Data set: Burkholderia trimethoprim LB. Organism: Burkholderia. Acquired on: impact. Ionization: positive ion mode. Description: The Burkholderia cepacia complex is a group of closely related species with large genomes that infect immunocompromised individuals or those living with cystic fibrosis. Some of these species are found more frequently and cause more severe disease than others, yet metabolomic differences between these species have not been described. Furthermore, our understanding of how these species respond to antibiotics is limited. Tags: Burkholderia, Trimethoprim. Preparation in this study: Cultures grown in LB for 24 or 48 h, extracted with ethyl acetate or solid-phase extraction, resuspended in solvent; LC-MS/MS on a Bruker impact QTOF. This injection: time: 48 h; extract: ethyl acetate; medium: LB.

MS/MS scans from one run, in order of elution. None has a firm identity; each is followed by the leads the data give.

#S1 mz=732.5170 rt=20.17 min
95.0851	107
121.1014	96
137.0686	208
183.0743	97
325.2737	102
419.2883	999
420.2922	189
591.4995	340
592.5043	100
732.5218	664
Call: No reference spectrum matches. Candidate ion formulas, none certain: C39H75NO9P+, score 0.40. Losses from the precursor: C2H8NO4P to 591.4995. By mass alone: 121.1014 C9H13+, 95.0851 C7H11+.

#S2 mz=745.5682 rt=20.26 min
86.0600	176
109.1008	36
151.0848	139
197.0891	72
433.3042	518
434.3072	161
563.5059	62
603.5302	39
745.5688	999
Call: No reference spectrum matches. No formula scored well. By mass alone: 109.1008 C8H13+, 86.0600 C4H8NO+.

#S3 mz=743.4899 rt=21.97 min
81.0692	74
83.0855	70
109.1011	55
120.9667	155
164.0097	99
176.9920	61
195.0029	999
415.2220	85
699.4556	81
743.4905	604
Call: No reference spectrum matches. No formula scored well. By mass alone: 109.1011 C8H13+, 83.0855 C6H11+, 81.0692 C6H9+.
